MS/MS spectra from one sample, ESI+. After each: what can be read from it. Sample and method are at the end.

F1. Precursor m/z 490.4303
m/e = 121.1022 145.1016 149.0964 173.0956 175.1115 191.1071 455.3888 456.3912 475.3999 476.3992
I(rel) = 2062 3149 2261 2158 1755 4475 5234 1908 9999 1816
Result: Likely formula C31H52O3 ([M+NH4]+, ion C31H56NO3+). A better scan would help confirm this. RT 16.9 min.
Assigned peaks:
  145.1016: C11H13+
  149.0964: C10H13O+
  173.0956: C12H13O+
  175.1115: C12H15O+
  191.1071: C12H15O2+
  455.3888: C31H51O2+

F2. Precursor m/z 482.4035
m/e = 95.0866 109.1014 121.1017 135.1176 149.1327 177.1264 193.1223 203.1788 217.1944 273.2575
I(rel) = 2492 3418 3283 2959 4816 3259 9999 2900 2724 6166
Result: Likely formula C32H48O2 ([M+NH4]+, ion C32H52NO2+). RT 16.9 min.
Assigned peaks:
  95.0866: C7H11+
  109.1014: C8H13+
  135.1176: C10H15+
  193.1223: C12H17O2+
  203.1788: C15H23+
  217.1944: C16H25+
  273.2575: C20H33+

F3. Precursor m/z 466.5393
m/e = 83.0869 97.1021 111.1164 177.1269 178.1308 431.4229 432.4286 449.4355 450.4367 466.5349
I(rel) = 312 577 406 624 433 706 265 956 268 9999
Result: Tentative composition C32H68N+. RT 17.0 min.

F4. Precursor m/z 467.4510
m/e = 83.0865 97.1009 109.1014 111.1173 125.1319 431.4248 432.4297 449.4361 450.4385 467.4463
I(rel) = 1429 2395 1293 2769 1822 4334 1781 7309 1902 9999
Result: Likely formula C30H58O3 ([M+H]+, ion C30H59O3+). RT 17.0 min.
Assigned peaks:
  83.0865: C6H11+
  97.1009: C7H13+
  109.1014: C8H13+
  111.1173: C8H15+
  125.1319: C9H17+
  431.4248: C30H55O+
  449.4361: C30H57O2+
  467.4463: precursor

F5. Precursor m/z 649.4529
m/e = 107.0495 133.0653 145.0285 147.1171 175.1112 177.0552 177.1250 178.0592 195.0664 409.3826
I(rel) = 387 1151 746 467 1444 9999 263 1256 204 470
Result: Likely formula C41H60O6 ([M+H]+, ion C41H61O6+). RT 17.1 min.
Assigned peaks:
  133.0653: C9H9O+
  145.0285: C9H5O2+
  175.1112: C12H15O+
  177.0552: C10H9O3+
  409.3826: C30H49+

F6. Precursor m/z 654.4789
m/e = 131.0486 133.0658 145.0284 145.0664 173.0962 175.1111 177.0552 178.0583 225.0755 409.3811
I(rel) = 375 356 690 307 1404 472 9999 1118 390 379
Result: Likely formula C40H60O6 ([M+NH4]+, ion C40H64NO6+). RT 17.2 min.
Assigned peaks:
  145.0284: C9H5O2+
  173.0962: C12H13O+
  175.1111: C12H15O+
  177.0552: C10H9O3+

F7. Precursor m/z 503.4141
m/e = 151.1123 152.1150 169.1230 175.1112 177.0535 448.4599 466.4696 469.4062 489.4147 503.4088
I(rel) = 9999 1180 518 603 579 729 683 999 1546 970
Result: Tentative composition C32H55O4+. This ion alone may not settle the call. RT 17.2 min.
Assigned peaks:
  151.1123: C10H15O+
  169.1230: C10H17O2+
  175.1112: C12H15O+
  503.4088: precursor

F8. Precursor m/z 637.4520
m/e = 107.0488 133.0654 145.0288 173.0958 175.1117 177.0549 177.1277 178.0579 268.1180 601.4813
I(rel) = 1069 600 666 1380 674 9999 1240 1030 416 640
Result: Tentative composition C40H61O6+. RT 17.3 min.
Assigned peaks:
  107.0488: C7H7O+
  133.0654: C9H9O+
  145.0288: C9H5O2+
  173.0958: C12H13O+
  175.1117: C12H15O+
  177.0549: C10H9O3+
  177.1277: C12H17O+

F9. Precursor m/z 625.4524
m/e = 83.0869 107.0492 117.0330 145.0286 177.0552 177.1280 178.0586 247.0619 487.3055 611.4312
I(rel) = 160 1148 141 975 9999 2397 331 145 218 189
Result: Tentative composition C39H61O6+. RT 17.3 min.
Assigned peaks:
  107.0492: C7H7O+
  145.0286: C9H5O2+
  177.0552: C10H9O3+
  177.1280: C12H17O+

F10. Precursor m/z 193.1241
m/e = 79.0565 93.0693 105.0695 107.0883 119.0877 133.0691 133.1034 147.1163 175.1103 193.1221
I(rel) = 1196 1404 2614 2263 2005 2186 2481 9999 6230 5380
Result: Tentative composition C12H17O2+. The call may need more than this one scan. RT 17.6 min.

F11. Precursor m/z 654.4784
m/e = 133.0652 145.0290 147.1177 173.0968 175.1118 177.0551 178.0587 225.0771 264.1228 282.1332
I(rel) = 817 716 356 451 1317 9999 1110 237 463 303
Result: Likely formula C40H60O6 ([M+NH4]+, ion C40H64NO6+). RT 17.6 min.
Assigned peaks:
  133.0652: C9H9O+
  145.0290: C9H5O2+
  173.0968: C12H13O+
  175.1118: C12H15O+
  177.0551: C10H9O3+
  264.1228: C14H18NO4+

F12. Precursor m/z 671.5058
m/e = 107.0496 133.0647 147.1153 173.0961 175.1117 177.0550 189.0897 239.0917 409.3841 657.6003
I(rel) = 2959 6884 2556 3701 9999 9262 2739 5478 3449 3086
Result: Fragments with one fitting formula: 107.0496 C7H7O+. Formula: undetermined. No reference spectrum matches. RT 17.8 min.

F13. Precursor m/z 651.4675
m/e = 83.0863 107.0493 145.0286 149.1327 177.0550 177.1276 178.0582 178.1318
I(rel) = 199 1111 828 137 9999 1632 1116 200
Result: Tentative composition C41H63O6+. RT 17.8 min.
Assigned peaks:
  107.0493: C7H7O+
  145.0286: C9H5O2+
  177.0550: C10H9O3+
  177.1276: C12H17O+

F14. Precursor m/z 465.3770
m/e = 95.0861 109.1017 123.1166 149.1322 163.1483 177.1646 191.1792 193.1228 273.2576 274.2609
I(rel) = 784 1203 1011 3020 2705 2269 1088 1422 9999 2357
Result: Formula candidates: C32H49O2+ 0.81. If C32H49O2+: fragment formulas: 273.2576 C20H33+, 193.1228 C12H17O2+, 191.1792 C14H23+, 177.1646 C13H21+, 163.1483 C12H19+, 123.1166 C9H15+, 109.1017 C8H13+, 95.0861 C7H11+. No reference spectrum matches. RT 17.8 min.

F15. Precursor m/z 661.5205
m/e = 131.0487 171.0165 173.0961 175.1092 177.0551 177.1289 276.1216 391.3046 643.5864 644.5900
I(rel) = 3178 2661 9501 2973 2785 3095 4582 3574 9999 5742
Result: Formula: undetermined. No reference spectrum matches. RT 17.9 min.

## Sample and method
Species: Euphorbia hyssopifolia
Mass spectrometer: Maxis II q-TOF
Preparation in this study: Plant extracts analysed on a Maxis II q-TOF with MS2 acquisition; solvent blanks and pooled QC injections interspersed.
Material: stem
Data set: Various plant parts
